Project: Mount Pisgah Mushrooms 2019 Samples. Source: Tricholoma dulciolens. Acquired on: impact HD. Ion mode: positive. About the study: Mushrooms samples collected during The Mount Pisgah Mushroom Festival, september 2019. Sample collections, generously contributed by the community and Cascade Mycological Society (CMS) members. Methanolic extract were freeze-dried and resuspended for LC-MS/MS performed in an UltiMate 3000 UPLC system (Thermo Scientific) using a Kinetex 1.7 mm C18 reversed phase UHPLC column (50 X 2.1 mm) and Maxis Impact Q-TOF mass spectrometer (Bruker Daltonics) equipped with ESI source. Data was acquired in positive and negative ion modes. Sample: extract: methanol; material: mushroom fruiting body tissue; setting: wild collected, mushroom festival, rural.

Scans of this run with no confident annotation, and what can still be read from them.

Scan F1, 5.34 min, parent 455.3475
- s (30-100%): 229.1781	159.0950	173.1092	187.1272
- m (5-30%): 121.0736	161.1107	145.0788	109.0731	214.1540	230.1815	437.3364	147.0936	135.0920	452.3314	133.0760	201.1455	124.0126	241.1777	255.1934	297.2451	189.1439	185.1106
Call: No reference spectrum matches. No confident formula. Losses from the precursor: H2O to 437.3364. Small ions: 135.0920 C8H11N2+, 133.0760 C8H9N2+.

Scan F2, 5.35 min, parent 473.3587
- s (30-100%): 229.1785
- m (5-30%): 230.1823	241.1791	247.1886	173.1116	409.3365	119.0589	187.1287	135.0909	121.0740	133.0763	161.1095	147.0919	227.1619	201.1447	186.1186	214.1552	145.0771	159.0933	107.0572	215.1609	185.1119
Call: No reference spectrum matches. No confident formula. Small ions: 147.0919 C9H11N2+, 135.0909 C8H11N2+, 133.0763 C8H9N2+.

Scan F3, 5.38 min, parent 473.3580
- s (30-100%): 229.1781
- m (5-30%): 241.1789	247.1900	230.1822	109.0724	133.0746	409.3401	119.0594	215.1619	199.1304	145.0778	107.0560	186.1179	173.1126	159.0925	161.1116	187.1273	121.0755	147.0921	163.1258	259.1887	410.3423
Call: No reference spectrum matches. No confident formula. Losses from the precursor: CH2O2 + H2O to 409.3401. Small ions: 147.0921 C9H11N2+, 121.0755 C7H9N2+.

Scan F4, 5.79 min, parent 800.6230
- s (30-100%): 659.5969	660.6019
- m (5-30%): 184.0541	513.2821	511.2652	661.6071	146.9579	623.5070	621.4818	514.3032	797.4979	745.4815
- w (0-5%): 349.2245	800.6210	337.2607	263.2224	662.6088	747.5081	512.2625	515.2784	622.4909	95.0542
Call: C45H87NO8P+; most likely C45H86NO8P as [M+H]+. No structure assigned. Likely class: Glycerophospholipids. Estimated probability 0.77.
Annotated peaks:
- 800.6210 = C45H87NO8P+ (precursor)
- 660.6019 = C39H83NO4P+ (C6H4O4 lost)
- 659.5969 = C43H79O4+ (C2H8NO4P lost)

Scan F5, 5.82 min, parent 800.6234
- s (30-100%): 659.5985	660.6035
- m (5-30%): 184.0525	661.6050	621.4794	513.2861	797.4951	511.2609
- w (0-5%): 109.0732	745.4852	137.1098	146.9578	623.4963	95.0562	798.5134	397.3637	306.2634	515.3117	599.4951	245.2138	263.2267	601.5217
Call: C45H87NO8P+; most likely C45H86NO8P as [M+H]+. No structure assigned. Likely class: Glycerophospholipids. Estimated probability 0.77.
Annotated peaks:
- 659.5985 = C43H79O4+ (C2H8NO4P lost)

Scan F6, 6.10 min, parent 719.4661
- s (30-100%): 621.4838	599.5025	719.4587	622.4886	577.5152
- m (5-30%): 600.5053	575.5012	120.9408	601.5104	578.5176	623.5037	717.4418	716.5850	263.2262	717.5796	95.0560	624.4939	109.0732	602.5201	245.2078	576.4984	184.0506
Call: Ion formula probably C39H69NaO8P+.

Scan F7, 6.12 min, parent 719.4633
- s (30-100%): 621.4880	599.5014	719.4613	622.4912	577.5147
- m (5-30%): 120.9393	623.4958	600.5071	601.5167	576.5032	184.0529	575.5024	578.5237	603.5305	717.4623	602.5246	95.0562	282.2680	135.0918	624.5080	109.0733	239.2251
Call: Likely the lipid PA 36:4 (C39H69O8P, [M+Na]+). Estimated probability 0.82.
Annotated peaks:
- 719.4613 = C39H69NaO8P+ (precursor)
- 621.4880 = C39H66NaO4+ (H3PO4 lost)
- 599.5014 = C37H68NaO4+ (C2HO4P lost)

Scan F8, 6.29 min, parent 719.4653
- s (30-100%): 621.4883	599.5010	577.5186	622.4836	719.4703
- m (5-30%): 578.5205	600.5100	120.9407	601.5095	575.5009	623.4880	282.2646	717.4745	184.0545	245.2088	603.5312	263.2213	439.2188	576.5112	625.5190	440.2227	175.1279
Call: Ion formula probably C39H69NaO8P+. Estimated probability 0.51.
Annotated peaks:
- 719.4703 = C39H69NaO8P+ (precursor)
- 621.4883 = C39H66NaO4+ (H3PO4 lost)
- 599.5010 = C37H68NaO4+ (C2HO4P lost)
- 577.5186 = C37H69O4+ (C2NaO4P lost)
- 263.2213 = C14H31O4+

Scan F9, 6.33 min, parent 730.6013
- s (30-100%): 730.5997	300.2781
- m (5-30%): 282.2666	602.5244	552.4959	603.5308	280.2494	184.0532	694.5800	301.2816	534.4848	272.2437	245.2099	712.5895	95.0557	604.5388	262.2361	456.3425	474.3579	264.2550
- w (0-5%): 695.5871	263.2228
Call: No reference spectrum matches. No confident formula. Losses from the precursor: H2O to 712.5895, 2 H2O to 694.5800.

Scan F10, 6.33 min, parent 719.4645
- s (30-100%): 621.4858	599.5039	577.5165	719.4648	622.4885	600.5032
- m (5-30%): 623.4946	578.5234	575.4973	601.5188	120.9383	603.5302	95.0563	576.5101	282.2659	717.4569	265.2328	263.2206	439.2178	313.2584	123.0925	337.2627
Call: C39H69NaO8P+; most likely C39H69O8P as [M+Na]+. No structure assigned. Likely class: Glycerophospholipids. A better scan would help confirm this. Estimated probability 0.78.
Annotated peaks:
- 719.4648 = C39H69NaO8P+ (precursor)
- 621.4858 = C39H66NaO4+ (H3PO4 lost)
- 599.5039 = C37H68NaO4+ (C2HO4P lost)
- 577.5165 = C37H69O4+ (C2NaO4P lost)
- 263.2206 = C14H31O4+

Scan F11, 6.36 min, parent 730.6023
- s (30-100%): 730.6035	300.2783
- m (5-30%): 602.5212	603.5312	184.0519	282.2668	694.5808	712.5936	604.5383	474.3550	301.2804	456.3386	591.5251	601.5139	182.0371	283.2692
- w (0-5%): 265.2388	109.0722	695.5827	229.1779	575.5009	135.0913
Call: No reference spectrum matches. No confident formula. Losses from the precursor: 2 H2O to 694.5808. Small ions: 135.0913 C8H11N2+.

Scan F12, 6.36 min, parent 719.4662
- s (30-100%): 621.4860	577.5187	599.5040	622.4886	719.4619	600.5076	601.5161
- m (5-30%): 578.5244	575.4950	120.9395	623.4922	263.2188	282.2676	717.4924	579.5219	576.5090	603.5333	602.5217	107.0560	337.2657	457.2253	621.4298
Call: Likely the lipid PA 36:4 (C39H69O8P, [M+Na]+). A better scan would help confirm this. Estimated probability 0.86.
Annotated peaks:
- 719.4619 = C39H69NaO8P+ (precursor)
- 621.4860 = C39H66NaO4+ (H3PO4 lost)
- 621.4298 = C36H62O6P+ (C3H7NaO2 lost)
- 599.5040 = C37H68NaO4+ (C2HO4P lost)
- 577.5187 = C37H69O4+ (C2NaO4P lost)

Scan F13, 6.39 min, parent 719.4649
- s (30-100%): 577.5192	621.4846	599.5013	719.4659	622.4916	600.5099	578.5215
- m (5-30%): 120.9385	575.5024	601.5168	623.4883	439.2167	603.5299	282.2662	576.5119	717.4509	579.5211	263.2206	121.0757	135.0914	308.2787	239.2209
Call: Likely the lipid PA 36:4 (C39H69O8P, [M+Na]+). A better scan would help confirm this. Estimated probability 0.87.
Annotated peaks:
- 719.4659 = C39H69NaO8P+ (precursor)
- 622.4916 = C39H67NaO4+•
- 621.4846 = C39H66NaO4+ (H3PO4 lost)
- 599.5013 = C37H68NaO4+ (C2HO4P lost)
- 577.5192 = C37H69O4+ (C2NaO4P lost)
- 263.2206 = C14H31O4+

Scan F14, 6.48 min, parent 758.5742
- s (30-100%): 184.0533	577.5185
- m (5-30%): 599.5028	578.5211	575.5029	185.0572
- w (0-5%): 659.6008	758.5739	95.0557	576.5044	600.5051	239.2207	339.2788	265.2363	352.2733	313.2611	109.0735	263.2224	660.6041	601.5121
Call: Ion formula probably C42H81NO8P+. A better scan would help confirm this.

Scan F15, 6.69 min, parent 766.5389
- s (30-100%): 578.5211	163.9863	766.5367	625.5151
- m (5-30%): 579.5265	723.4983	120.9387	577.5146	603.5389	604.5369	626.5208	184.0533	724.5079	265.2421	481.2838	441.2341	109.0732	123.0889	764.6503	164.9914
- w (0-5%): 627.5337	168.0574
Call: Tentatively the lipid PE 38:5 (C43H76NO8P, [M+H]+). Estimated probability 0.53.
Annotated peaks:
- 766.5367 = C43H77NO8P+ (precursor)
- 723.4983 = C41H72O8P+ (C2H5N lost)
- 627.5337 = C41H71O4+ (C2H6NO4P lost)
- 603.5389 = C42H69NO+•

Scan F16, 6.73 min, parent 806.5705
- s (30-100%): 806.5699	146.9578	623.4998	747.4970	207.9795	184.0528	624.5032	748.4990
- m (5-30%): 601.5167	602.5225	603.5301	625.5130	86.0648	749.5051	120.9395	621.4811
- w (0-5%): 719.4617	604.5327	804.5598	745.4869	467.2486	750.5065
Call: Ion formula probably C46H81NO8P+. Estimated probability 0.67.
Annotated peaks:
- 806.5699 = C46H81NO8P+ (precursor)
- 747.4970 = C43H72O8P+ (C3H9N lost)
- 719.4617 = C41H68O8P+ (C5H13N lost)
- 623.4998 = C34H72O7P+ (C12H9NO lost)
- 601.5167 = C39H69O4+

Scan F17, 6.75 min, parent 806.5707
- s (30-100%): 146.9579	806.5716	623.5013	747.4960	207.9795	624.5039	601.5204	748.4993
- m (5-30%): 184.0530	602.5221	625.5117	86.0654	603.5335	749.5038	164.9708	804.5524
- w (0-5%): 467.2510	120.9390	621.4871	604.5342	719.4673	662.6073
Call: Ion formula probably C46H81NO8P+. Estimated probability 0.67.
Annotated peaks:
- 806.5716 = C46H81NO8P+ (precursor)
- 747.4960 = C43H72O8P+ (C3H9N lost)
- 603.5335 = C39H71O4+
- 601.5204 = C39H69O4+

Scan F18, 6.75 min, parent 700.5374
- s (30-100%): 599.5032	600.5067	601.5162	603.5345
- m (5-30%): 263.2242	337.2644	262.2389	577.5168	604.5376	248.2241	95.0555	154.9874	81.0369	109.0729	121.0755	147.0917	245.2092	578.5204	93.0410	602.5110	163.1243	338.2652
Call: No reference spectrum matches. No confident formula. Small ions: 147.0917 C9H11N2+, 121.0755 C7H9N2+.

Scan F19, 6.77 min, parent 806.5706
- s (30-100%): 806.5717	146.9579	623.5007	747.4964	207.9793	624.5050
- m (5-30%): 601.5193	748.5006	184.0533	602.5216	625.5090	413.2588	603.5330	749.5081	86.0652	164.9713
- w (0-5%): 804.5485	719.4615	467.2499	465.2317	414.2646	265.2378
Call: Ion formula probably C46H81NO8P+. Estimated probability 0.67.
Annotated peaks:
- 806.5717 = C46H81NO8P+ (precursor)
- 749.5081 = C43H74O8P+ (C3H7N lost)
- 747.4964 = C43H72O8P+ (C3H9N lost)
- 719.4615 = C41H68O8P+ (C5H13N lost)
- 603.5330 = C39H71O4+
- 601.5193 = C39H69O4+

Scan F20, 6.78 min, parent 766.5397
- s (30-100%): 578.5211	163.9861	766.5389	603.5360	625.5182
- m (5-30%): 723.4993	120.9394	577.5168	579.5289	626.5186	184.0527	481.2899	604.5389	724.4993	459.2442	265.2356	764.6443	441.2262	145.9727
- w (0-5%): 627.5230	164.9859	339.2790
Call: Tentatively the lipid PE 38:5 (C43H76NO8P, [M+H]+). Estimated probability 0.54.
Annotated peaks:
- 766.5389 = C43H77NO8P+ (precursor)
- 723.4993 = C41H72O8P+ (C2H5N lost)
- 625.5182 = C41H69O4+ (C2H8NO4P lost)
- 603.5360 = C39H71O4+ (C4H6NO4P lost)
- 577.5168 = C37H69O4+ (C6H8NO4P lost)
- 481.2899 = C23H46O8P+

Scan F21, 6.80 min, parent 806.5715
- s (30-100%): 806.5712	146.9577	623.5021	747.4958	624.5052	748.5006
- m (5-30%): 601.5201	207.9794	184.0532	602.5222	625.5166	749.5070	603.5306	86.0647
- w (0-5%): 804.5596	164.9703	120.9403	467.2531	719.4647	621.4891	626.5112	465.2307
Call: Ion formula probably C46H81NO8P+. Estimated probability 0.67.
Annotated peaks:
- 806.5712 = C46H81NO8P+ (precursor)
- 748.5006 = C43H73O8P+•
- 747.4958 = C43H72O8P+ (C3H9N lost)
- 601.5201 = C39H69O4+

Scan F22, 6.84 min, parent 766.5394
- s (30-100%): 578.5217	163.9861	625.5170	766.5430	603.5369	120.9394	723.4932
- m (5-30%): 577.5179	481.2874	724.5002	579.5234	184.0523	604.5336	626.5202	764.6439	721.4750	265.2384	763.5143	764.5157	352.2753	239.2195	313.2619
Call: Tentatively the lipid PE 38:5 (C43H76NO8P, [M+H]+). Estimated probability 0.54.
Annotated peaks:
- 766.5430 = C43H77NO8P+ (precursor)
- 724.5002 = C41H73O8P+•
- 723.4932 = C41H72O8P+ (C2H5N lost)
- 577.5179 = C37H69O4+ (C6H8NO4P lost)
